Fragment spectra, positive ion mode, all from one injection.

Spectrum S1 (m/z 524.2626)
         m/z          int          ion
     148.005          999
     470.231          532
     488.246          210
     506.257          209 C25H41NNaO6S+
     524.266          153  precursor
     471.245          141 C24H39O7S+
     323.236          138
     381.238          126
     363.231           73
     489.261           71
     345.218           68
     399.250           67 C23H36NaO4+
     507.253           61
     281.222           61
     486.203           54
     504.207           52
     472.244           48
     173.135           45   C10H21S+
     382.205           45
     470.121           44
     295.239           43
     199.147           41
Which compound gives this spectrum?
[M+Na]+ of C25H43NO7S; probably CC(CC(=O)NCCS(=O)(=O)O)C1CCC2C3C(O)CC4CC(O)CCC4(C)C3CC(O)C12C or a near isomer. Class: Steroids and steroid derivatives. (p = 0.71). Retention time: 239 s.

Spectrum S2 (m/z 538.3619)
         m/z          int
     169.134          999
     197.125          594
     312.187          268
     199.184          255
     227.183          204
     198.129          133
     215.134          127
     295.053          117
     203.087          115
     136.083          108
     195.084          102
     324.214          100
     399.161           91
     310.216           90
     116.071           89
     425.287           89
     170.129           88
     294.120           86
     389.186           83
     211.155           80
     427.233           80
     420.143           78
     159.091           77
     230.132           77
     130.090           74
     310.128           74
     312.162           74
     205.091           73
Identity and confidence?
Low-mass fragments fit 116.071 C5H10NO2+. Retention time: 213 s.

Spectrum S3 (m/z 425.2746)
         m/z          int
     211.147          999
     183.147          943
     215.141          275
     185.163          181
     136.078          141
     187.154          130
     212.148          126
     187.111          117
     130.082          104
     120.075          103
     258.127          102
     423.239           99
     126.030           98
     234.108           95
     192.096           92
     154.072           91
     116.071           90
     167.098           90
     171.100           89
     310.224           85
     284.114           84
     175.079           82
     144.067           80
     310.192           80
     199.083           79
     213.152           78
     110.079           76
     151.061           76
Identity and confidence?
Best ion formula, uncertain: C21H37N4O5+. This ion alone may not settle the call. Retention time: 183 s.

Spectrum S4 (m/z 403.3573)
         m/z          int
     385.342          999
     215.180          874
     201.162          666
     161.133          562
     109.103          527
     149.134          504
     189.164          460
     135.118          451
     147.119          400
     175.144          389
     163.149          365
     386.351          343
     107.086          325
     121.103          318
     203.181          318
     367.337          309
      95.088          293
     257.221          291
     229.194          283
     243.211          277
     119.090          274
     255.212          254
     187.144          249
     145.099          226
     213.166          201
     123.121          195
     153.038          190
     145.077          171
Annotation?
Composition C27H47O2+; not identified further. Retention time: 400 s.

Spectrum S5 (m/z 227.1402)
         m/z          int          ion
     181.136          999
     209.127          865 C11H17N2O2+
     164.109          666  C10H14NO+
     191.120          314 C11H15N2O+
     182.140          196
     152.107          187   C9H14NO+
     136.114          167    C9H14N+
     210.134          167
     136.079          146
     165.109          145
     180.102          138 C10H14NO2+
     164.073          132
     182.117          124 C10H16NO2+
     192.107           87
     116.073           85
     163.124           85  C10H15N2+
     112.080           83
     175.078           70
     138.096           67
     110.060           56    C6H8NO+
     124.079           46
     153.075           42
     154.086           41  C8H12NO2+
     122.068           40
     148.070           40
Which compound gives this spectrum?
C11H19N2O3+; most likely C11H18N2O3 as [M+H]+. No structure assigned. (p = 0.90). Retention time: 83 s.

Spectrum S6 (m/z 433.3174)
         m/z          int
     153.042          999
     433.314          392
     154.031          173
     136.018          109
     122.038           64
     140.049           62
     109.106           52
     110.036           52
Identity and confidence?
Best ion formula, uncertain: C26H42NO4+. What was isolated is the M+1 isotope of that ion. (p = 0.52). Retention time: 419 s.

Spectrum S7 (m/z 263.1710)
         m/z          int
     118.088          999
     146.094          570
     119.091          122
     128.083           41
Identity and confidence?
Ranked ion formulas (unconfirmed): C10H23N4O4+, score 0.31. Low-mass fragments fit 118.088 C5H12NO2+. Retention time: 17 s.

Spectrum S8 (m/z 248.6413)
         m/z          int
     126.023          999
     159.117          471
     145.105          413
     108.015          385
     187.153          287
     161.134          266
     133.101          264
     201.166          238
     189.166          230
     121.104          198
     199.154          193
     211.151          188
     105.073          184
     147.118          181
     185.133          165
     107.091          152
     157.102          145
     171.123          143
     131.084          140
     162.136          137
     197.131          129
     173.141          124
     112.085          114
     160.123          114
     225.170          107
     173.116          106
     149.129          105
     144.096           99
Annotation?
No confident match or formula. Retention time: 243 s.

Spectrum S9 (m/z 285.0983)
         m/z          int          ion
     137.047          999   C5H5N4O+
     193.006          336
     103.053          246      C8H7+
     131.053          217
     285.095          177
     107.052          166
     212.086          101
     138.050          100
     121.071           86
     211.018           86
     153.142           82
     103.029           78
     119.041           77
     156.084           74
     174.995           71
     104.057           70
     273.212           65
     110.068           58
     240.143           57
     156.985           52
     266.151           50
     105.035           49     C7H5O+
     180.056           49   C11H6N3+
     121.046           46
     255.082           46
     237.073           44
     238.108           44
     262.929           44
What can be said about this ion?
C14H13N4O3+; most likely C14H12N4O3 as [M+H]+. No structure assigned. Class: Carboxylic acids and derivatives. A better scan would help confirm this. (p = 0.90). Retention time: 168 s.

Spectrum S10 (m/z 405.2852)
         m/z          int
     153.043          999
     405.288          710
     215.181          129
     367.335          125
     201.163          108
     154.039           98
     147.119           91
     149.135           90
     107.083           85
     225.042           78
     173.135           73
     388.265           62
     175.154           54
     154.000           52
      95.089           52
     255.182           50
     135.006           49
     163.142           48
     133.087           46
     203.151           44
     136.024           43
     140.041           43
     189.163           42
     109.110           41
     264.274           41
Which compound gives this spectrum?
Ranked ion formulas (unconfirmed): C22H37N4O3+, score 0.09. Retention time: 391 s.

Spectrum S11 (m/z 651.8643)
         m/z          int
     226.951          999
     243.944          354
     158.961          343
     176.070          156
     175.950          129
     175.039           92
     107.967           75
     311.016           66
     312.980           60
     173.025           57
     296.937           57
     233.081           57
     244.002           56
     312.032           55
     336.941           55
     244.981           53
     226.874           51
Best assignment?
Reads as inorganic or metal-containing ion. (p = 0.80). Retention time: 719 s.

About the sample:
Source given for the study: animalia
MS platform: maXis
Preparation in this study: Bile extracts, positive mode LC-MS/MS on a Bruker maXis instrument.
Method: positive mode LC-MS/MS, maXis
Material: bile
Title: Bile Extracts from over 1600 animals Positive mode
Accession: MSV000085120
